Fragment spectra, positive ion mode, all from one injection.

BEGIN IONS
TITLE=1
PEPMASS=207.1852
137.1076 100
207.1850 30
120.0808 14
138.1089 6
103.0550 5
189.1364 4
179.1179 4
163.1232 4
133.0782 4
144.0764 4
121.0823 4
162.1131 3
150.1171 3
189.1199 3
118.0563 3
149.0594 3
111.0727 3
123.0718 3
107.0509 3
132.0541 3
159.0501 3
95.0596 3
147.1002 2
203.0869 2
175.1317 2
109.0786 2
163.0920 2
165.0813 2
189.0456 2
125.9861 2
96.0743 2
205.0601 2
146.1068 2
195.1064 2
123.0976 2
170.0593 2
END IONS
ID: C13H23N2+; most likely C13H22N2 as [M+H]+. No structure assigned. A better scan would help confirm this. RT = 146 s.
Fragment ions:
  103.0550 C8H7+ (C5H16N2 lost)
  120.0808 C8H10N+ (C5H13N lost)
  137.1076 C8H13N2+ (C5H10 lost)
  163.1232 C10H15N2+ (C3H8 lost)
  207.1850 C13H23N2+ precursor

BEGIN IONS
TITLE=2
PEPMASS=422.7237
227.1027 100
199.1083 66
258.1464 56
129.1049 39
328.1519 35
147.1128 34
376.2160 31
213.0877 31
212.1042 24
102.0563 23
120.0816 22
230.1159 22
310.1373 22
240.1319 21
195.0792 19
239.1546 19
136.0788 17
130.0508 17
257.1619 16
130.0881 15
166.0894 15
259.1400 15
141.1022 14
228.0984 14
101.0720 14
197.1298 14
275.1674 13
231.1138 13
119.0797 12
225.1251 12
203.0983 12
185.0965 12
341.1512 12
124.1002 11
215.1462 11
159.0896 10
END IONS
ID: By mass alone: 130.0881 C6H12NO2+, 120.0816 C8H10N+, 102.0563 C4H8NO2+, 101.0720 C4H9N2O+. RT = 150 s

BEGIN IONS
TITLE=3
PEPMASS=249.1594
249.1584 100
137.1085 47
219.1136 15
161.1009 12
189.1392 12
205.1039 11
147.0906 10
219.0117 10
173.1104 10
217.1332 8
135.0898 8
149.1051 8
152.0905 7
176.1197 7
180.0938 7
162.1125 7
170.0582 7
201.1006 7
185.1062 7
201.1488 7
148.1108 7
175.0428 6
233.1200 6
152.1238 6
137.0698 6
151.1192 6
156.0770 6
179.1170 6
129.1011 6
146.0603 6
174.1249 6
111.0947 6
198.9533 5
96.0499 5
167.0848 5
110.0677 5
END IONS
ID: Ion formula probably C14H21N2O2+. RT = 142 s

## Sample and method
Sample origin: Bacillus subtilis
Acquired on: maXis
Run details: genotype: morphotype S; strain: EA-CB0015
Title: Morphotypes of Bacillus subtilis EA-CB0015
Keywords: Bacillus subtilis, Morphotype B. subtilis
